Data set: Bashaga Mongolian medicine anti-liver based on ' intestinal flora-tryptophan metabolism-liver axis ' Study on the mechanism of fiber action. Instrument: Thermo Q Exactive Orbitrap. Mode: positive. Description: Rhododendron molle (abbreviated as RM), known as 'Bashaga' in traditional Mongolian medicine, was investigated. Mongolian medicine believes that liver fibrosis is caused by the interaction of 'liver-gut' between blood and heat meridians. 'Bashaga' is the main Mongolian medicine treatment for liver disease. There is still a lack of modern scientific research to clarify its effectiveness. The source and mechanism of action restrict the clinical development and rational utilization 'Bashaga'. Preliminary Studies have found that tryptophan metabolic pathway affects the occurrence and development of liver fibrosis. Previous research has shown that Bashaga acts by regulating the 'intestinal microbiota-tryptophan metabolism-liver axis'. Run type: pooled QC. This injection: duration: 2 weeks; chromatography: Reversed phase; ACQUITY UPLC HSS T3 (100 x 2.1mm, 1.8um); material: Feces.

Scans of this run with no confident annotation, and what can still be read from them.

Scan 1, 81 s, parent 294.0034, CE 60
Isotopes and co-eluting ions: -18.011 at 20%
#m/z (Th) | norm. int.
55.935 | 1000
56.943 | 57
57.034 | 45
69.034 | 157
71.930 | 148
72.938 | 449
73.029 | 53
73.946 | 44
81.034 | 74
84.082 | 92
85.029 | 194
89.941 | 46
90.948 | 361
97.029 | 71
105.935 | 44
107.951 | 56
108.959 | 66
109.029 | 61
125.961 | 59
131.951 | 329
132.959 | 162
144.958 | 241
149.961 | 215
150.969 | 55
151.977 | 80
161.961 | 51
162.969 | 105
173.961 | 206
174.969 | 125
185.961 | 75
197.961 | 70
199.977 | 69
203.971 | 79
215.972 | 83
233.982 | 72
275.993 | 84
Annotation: Reads as inorganic or metal-containing ion. (p = 0.80)

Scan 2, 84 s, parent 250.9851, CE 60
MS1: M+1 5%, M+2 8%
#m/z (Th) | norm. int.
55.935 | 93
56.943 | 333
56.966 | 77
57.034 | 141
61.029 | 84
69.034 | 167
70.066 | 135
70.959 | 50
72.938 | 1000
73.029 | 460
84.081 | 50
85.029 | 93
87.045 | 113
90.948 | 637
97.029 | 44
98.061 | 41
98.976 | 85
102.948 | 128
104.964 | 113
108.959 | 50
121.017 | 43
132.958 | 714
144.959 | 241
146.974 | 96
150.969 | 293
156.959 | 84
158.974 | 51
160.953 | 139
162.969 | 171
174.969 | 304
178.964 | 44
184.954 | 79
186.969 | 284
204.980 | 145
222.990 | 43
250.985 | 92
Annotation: Reads as inorganic or metal-containing ion. (p = 0.80)

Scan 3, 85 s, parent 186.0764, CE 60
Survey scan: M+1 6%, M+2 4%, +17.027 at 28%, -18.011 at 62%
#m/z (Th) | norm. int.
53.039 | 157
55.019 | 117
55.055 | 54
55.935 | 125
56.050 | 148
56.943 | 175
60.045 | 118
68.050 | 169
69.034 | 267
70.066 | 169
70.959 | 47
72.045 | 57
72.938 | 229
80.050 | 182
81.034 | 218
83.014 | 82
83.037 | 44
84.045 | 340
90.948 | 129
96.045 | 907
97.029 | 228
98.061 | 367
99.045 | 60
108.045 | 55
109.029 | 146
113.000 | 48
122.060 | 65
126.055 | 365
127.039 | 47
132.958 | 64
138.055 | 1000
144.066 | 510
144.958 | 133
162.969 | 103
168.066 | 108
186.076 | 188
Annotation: C8H12NO4+; most likely C8H15NO6 as [M+H-2H2O]+. No structure assigned. (p = 0.74).
Fragment ions: 53.039 C4H5+ loss of C4H7NO4 | 55.019 C3H3O+ loss of C5H9NO3 | 55.055 C4H7+ loss of C4H5NO4 | 56.050 C3H6N+ loss of C5H6O4 | 60.045 C2H6NO+ loss of C6H6O3 | 68.050 C4H6N+ loss of C4H6O4 | 69.034 C4H5O+ loss of C4H7NO3 | 70.066 C4H8N+ loss of C4H4O4 | 72.045 C3H6NO+ loss of C5H6O3 | 80.050 C5H6N+ loss of C3H6O4 | 81.034 C5H5O+ loss of C3H7NO3 | 83.014 C4H3O2+ loss of C4H9NO2 | 84.045 C4H6NO+ loss of C4H6O3 | 96.045 C5H6NO+ loss of C3H6O3 | 97.029 C5H5O2+ loss of C3H7NO2 | 98.061 C5H8NO+ loss of C3H4O3 | 99.045 C5H7O2+ loss of C3H5NO2 | 108.045 C6H6NO+ loss of C2H6O3 | 109.029 C6H5O2+ loss of C2H7NO2 | 122.060 C7H8NO+ loss of CH2O2 + H2O | 126.055 C6H8NO2+ loss of C2H4O2 | 127.039 C6H7O3+ loss of C2H5NO | 138.055 C7H8NO2+ loss of CH4O2 | 144.066 C6H10NO3+ loss of C2H2O | 168.066 C8H10NO3+ loss of H2O | 186.076 C8H12NO4+ (precursor)
Possible structures (probability): N-acetylglucosamine, CC(=O)NC1C(O)OC(CO)C(O)C1O as [M+H-2H2O]+, p=0.27 | CC(=O)NC1C2OCC(O2)C(O)C1O as [M+H-H2O]+, p=0.17 | N-Acetyl-D-Mannosamine, CC(=O)NC(C=O)C(O)C(O)C(O)CO as [M+H-2H2O]+, p=0.13 | CC(=O)NC1=CC(O)C(CO)OC1O as [M+H-H2O]+, p=0.04 | not listed, p=0.39

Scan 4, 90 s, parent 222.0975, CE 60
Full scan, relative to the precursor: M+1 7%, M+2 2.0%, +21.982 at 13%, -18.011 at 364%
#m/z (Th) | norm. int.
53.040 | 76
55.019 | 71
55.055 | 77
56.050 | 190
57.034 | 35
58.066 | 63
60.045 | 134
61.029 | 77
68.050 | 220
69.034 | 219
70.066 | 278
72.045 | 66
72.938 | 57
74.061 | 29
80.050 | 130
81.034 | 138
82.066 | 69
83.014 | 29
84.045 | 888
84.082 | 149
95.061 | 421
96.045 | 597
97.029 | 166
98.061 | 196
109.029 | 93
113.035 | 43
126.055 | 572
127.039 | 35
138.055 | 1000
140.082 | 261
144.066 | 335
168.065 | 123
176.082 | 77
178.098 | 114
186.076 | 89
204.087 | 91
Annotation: Tentatively N-acetylglucosamine, CC(=O)NC1C(O)OC(CO)C(O)C1O or a related isomer (C8H15NO6, [M+H]+). Class: Organooxygen compounds. (p = 0.58).
Fragment ions: 53.040 C4H5+ loss of C4H11NO6 | 55.019 C3H3O+ loss of C5H13NO5 | 55.055 C4H7+ loss of C4H9NO6 | 56.050 C3H6N+ loss of C5H10O6 | 58.066 C3H8N+ loss of C5H8O6 | 60.045 C2H6NO+ loss of C6H10O5 | 61.029 C2H5O2+ loss of C6H11NO4 | 68.050 C4H6N+ loss of C4H10O6 | 69.034 C4H5O+ loss of C4H11NO5 | 70.066 C4H8N+ loss of C4H8O6 | 72.045 C3H6NO+ loss of C5H10O5 | 80.050 C5H6N+ loss of C3H10O6 | 81.034 C5H5O+ loss of C3H11NO5 | 82.066 C5H8N+ loss of C3H8O6 | 84.045 C4H6NO+ loss of C4H10O5 | 84.082 C5H10N+ loss of C3H6O6 | 96.045 C5H6NO+ loss of C3H10O5 | 97.029 C5H5O2+ loss of C3H11NO4 | 98.061 C5H8NO+ loss of C3H8O5 | 109.029 C6H5O2+ loss of C2H11NO4 | 126.055 C6H8NO2+ loss of C2H8O4 | 138.055 C7H8NO2+ loss of CH8O4 | 144.066 C6H10NO3+ loss of C2H6O3 | 168.065 C8H10NO3+ loss of 3 H2O | 204.087 C8H14NO5+ loss of H2O
Possible structures for C8H15NO6 [M+H]+ (probability): N-acetylglucosamine, CC(=O)NC1C(O)OC(CO)C(O)C1O, p=0.19 | not listed, p=0.81

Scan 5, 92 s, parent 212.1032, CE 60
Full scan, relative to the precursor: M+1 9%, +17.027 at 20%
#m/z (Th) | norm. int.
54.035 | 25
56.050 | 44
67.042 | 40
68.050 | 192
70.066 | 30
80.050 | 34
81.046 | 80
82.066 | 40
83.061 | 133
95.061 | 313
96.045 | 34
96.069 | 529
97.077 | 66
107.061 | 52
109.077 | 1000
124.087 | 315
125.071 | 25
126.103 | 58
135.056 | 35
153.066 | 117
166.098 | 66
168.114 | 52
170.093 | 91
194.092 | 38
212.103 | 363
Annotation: [M+H]+ of C9H13N3O3, probably N-Acetyl-3-methylhistidine, CC(=O)NC(Cc1cncn1C)C(=O)O. Class: Carboxylic acids and derivatives. (p = 0.78).
Fragment ions: 56.050 C3H6N+ loss of C6H8N2O3 | 68.050 C4H6N+ loss of C5H8N2O3 | 81.046 C4H5N2+ (piece *c1cncn1C) | 83.061 C4H7N2+ (piece *c1cncn1C) | 95.061 C5H7N2+ (piece *Cc1cncn1C) | 97.077 C5H9N2+ (piece *Cc1cncn1C) | 107.061 C6H7N2+ loss of C3H7NO3 | 109.077 C6H9N2+ loss of C3H5NO3 | 124.087 C6H10N3+ loss of C3H4O3 | 126.103 C6H12N3+ loss of C3H2O3 | 153.066 C7H9N2O2+ (piece *C(Cc1cncn1C)C(=O)O) | 166.098 C8H12N3O+ loss of CH2O2 | 168.114 C8H14N3O+ loss of CO2 | 170.093 C7H12N3O2+ loss of C2H2O | 212.103 C9H14N3O3+ (precursor)
Possible structures for C9H13N3O3 [M+H]+ (probability): N-Acetyl-3-methylhistidine, CC(=O)NC(Cc1cncn1C)C(=O)O, p=0.78 | N-Acetyl-1-methyl-histidine, CC(=O)NC(Cc1cn(C)cn1)C(=O)O, p=0.03 | not listed, p=0.19

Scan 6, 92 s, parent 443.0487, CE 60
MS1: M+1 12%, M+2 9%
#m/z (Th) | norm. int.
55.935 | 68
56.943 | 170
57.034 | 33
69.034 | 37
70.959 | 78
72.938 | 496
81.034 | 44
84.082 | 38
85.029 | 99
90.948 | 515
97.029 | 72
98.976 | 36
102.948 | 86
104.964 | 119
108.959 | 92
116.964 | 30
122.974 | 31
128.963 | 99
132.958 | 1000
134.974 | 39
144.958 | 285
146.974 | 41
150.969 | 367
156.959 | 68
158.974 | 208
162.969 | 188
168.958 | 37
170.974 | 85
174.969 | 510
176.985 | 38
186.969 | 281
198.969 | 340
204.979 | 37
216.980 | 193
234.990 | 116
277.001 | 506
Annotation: Reads as inorganic or metal-containing ion. (p = 0.80)

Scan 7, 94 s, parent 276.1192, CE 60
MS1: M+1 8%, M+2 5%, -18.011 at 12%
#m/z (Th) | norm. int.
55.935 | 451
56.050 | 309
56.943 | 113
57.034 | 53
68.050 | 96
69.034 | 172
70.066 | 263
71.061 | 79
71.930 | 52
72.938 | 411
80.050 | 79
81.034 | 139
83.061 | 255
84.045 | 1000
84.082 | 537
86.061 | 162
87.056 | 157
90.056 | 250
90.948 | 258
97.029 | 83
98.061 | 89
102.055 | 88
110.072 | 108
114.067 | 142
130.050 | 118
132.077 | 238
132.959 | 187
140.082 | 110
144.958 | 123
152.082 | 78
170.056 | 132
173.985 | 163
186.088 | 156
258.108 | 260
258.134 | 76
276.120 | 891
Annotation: Best ion formula, uncertain: C10H18N3O6+. This spectrum alone may not be enough to confirm it. (p = 0.68).
Fragment ions: 56.050 C3H6N+ | 57.034 C3H5O+ | 68.050 C4H6N+ | 69.034 C4H5O+ | 70.066 C4H8N+ | 71.061 C3H7N2+ | 80.050 C5H6N+ loss of C5H12N2O6 | 81.034 C5H5O+ loss of C5H13N3O5 | 83.061 C4H7N2+ loss of C6H11NO6 | 84.045 C4H6NO+ loss of C6H12N2O5 | 84.082 C5H10N+ loss of C5H8N2O6 | 86.061 C4H8NO+ loss of C6H10N2O5 | 87.056 C3H7N2O+ loss of C7H11NO5 | 90.056 C3H8NO2+ loss of C7H10N2O4 | 97.029 C5H5O2+ loss of C5H13N3O4 | 98.061 C5H8NO+ loss of C5H10N2O5 | 102.055 C4H8NO2+ loss of C6H10N2O4 | 110.072 C5H8N3+ loss of C5H10O6 | 114.067 C4H8N3O+ loss of C6H10O5 | 130.050 C5H8NO3+ loss of C5H10N2O3 | 132.077 C4H10N3O2+ loss of C6H8O4 | 140.082 C6H10N3O+ loss of C4H8O5 | 152.082 C7H10N3O+ loss of C3H8O5 | 170.056 C6H8N3O3+ loss of C4H10O3 | 186.088 C7H12N3O3+ loss of C3H6O3 | 276.120 C10H18N3O6+ (precursor)

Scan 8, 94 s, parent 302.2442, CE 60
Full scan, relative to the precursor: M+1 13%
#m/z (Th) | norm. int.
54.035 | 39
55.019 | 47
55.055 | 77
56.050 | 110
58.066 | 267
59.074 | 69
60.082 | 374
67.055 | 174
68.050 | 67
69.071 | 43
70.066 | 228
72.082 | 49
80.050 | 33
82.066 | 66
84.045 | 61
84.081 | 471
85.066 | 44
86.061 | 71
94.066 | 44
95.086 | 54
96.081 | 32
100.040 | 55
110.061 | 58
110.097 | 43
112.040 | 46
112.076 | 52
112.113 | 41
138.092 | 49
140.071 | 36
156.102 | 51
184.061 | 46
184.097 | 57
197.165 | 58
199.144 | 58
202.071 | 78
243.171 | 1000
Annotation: Best ion formula, uncertain: C15H32N3O3+. (p = 0.75).
Fragment ions: 55.019 C3H3O+ | 55.055 C4H7+ | 56.050 C3H6N+ | 58.066 C3H8N+ | 60.082 C3H10N+ | 67.055 C5H7+ | 68.050 C4H6N+ | 69.071 C5H9+ | 70.066 C4H8N+ | 72.082 C4H10N+ | 82.066 C5H8N+ | 84.045 C4H6NO+ | 84.081 C5H10N+ | 85.066 C5H9O+ | 86.061 C4H8NO+ | 94.066 C6H8N+ | 95.086 C7H11+ | 100.040 C4H6NO2+ | 110.061 C6H8NO+ loss of C9H24N2O2 | 110.097 C7H12N+ loss of C8H20N2O3 | 112.040 C5H6NO2+ loss of C10H26N2O | 112.076 C6H10NO+ loss of C9H22N2O2 | 112.113 C7H14N+ loss of C8H18N2O3 | 138.092 C8H12NO+ loss of C7H20N2O2 | 156.102 C8H14NO2+ loss of C7H18N2O | 199.144 C10H19N2O2+ loss of C5H13NO

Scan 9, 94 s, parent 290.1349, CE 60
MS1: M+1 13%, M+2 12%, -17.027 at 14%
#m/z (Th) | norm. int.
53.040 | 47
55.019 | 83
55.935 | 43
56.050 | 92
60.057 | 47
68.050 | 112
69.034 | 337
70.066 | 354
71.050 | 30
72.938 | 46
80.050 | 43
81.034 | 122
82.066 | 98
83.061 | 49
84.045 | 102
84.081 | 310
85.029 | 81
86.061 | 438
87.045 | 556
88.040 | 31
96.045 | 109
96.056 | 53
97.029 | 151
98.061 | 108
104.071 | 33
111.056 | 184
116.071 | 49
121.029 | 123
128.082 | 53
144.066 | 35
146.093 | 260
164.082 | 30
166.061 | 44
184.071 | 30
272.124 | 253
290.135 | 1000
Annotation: Composition C11H20N3O6+; not identified further. A better scan would help confirm this. (p = 0.95).
Fragment ions: 53.040 C4H5+ | 55.019 C3H3O+ | 56.050 C3H6N+ | 68.050 C4H6N+ | 69.034 C4H5O+ | 70.066 C4H8N+ | 71.050 C4H7O+ | 80.050 C5H6N+ | 81.034 C5H5O+ | 82.066 C5H8N+ | 83.061 C4H7N2+ | 84.045 C4H6NO+ | 84.081 C5H10N+ | 85.029 C4H5O2+ | 86.061 C4H8NO+ | 87.045 C4H7O2+ | 88.040 C3H6NO2+ | 96.045 C5H6NO+ loss of C6H14N2O5 | 96.056 C4H6N3+ loss of C7H14O6 | 97.029 C5H5O2+ loss of C6H15N3O4 | 98.061 C5H8NO+ loss of C6H12N2O5 | 104.071 C4H10NO2+ loss of C7H10N2O4 | 111.056 C5H7N2O+ loss of C6H13NO5 | 116.071 C5H10NO2+ loss of C6H10N2O4 | 121.029 C7H5O2+ loss of C4H15N3O4 | 128.082 C5H10N3O+ loss of C6H10O5 | 144.066 C6H10NO3+ loss of C5H10N2O3 | 146.093 C5H12N3O2+ loss of C6H8O4 | 164.082 C8H10N3O+ loss of C3H10O5 | 290.135 C11H20N3O6+ (precursor)

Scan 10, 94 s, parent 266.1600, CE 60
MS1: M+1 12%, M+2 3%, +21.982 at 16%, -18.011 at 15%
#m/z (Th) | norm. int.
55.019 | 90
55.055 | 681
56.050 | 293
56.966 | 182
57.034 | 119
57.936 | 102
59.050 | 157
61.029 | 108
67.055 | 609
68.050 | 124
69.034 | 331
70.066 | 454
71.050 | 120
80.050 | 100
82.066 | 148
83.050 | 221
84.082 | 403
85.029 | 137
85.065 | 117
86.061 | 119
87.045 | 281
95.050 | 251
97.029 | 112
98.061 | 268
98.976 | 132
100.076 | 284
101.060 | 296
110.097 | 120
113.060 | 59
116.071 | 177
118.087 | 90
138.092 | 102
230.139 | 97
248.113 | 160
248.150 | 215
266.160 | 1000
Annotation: C11H24NO6+; most likely C11H23NO6 as [M+H]+. No structure assigned. (p = 0.84).
Fragment ions: 55.019 C3H3O+ | 55.055 C4H7+ | 56.050 C3H6N+ | 57.034 C3H5O+ | 59.050 C3H7O+ | 61.029 C2H5O2+ | 67.055 C5H7+ loss of C6H17NO6 | 68.050 C4H6N+ loss of C7H18O6 | 69.034 C4H5O+ loss of C7H19NO5 | 70.066 C4H8N+ loss of C7H16O6 | 71.050 C4H7O+ loss of C7H17NO5 | 80.050 C5H6N+ loss of C6H18O6 | 82.066 C5H8N+ loss of C6H16O6 | 83.050 C5H7O+ loss of C6H17NO5 | 84.082 C5H10N+ loss of C6H14O6 | 85.029 C4H5O2+ loss of C7H19NO4 | 85.065 C5H9O+ loss of C6H15NO5 | 86.061 C4H8NO+ loss of C7H16O5 | 87.045 C4H7O2+ loss of C7H17NO4 | 95.050 C6H7O+ loss of C5H17NO5 | 97.029 C5H5O2+ loss of C6H19NO4 | 98.061 C5H8NO+ loss of C6H16O5 | 100.076 C5H10NO+ loss of C6H14O5 | 101.060 C5H9O2+ loss of C6H15NO4 | 110.097 C7H12N+ loss of C4H12O6 | 113.060 C6H9O2+ loss of C5H15NO4 | 116.071 C5H10NO2+ loss of C6H14O4 | 118.087 C5H12NO2+ loss of C6H12O4 | 138.092 C8H12NO+ loss of C3H12O5 | 230.139 C11H20NO4+ loss of 2 H2O | 248.150 C11H22NO5+ loss of H2O | 266.160 C11H24NO6+ (precursor)

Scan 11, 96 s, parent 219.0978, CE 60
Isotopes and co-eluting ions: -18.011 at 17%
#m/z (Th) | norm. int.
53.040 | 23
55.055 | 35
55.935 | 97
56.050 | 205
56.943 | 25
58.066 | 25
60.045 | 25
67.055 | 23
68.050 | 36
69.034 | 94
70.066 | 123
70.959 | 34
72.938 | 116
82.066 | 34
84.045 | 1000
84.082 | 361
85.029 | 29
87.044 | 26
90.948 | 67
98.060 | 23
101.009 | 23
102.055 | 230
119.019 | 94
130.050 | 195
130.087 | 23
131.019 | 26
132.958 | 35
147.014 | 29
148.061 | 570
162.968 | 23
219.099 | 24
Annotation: Likely Alanine glutamate, CC(N)C(=O)NC(CCC(=O)O)C(=O)O or a close isomer (C8H14N2O5, [M+H]+). Class: Carboxylic acids and derivatives. (p = 0.72).
Fragment ions: 56.050 C3H6N+ loss of C5H9NO5 | 69.034 C4H5O+ loss of C4H10N2O4 | 70.066 C4H8N+ loss of C4H7NO5 | 84.045 C4H6NO+ loss of C4H9NO4 | 84.082 C5H10N+ loss of C3H5NO5 | 102.055 C4H8NO2+ loss of C4H7NO3 | 130.050 C5H8NO3+ loss of C3H7NO2 | 148.061 C5H10NO4+ loss of C3H5NO | 219.099 C8H15N2O5+ (precursor)
Possible structures for C8H14N2O5 [M+H]+ (probability): Alanine glutamate, CC(N)C(=O)NC(CCC(=O)O)C(=O)O, p=0.72 | not listed, p=0.28

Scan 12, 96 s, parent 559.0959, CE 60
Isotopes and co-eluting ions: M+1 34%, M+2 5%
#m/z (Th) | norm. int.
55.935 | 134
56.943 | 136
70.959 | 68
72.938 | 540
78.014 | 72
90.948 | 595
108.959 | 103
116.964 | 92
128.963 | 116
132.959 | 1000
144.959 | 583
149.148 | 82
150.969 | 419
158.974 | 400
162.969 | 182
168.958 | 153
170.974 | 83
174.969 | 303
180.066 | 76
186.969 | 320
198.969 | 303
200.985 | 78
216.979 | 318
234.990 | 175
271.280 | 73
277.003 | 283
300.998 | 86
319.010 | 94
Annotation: Reads as inorganic or metal-containing ion. (p = 0.80)

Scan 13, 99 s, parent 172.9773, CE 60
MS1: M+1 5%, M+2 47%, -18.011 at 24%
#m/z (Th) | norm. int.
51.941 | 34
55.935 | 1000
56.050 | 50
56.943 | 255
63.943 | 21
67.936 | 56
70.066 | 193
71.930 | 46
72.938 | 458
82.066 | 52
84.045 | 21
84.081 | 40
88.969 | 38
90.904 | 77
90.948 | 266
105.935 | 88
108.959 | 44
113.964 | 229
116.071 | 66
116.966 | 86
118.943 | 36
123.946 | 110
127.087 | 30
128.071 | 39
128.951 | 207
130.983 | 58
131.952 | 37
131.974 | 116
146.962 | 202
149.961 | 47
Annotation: Reads as inorganic or metal-containing ion. (p = 0.80)

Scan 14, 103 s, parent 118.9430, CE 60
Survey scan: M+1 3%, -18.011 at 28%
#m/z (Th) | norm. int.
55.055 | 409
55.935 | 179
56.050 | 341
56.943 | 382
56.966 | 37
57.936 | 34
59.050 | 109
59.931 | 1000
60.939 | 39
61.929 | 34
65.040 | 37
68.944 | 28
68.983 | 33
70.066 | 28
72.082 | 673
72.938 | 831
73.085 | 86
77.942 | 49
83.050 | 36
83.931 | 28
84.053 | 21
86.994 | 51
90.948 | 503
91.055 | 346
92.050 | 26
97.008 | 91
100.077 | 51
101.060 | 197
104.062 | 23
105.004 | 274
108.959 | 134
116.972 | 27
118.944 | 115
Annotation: Reads as inorganic or metal-containing ion. (p = 0.80)

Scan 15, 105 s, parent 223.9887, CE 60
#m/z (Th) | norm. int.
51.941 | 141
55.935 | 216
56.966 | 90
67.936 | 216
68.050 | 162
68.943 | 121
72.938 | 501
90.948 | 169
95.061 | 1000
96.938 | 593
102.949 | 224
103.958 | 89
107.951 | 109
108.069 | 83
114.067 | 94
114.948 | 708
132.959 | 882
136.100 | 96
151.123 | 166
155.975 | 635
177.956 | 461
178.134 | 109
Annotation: Reads as inorganic or metal-containing ion. (p = 0.80)
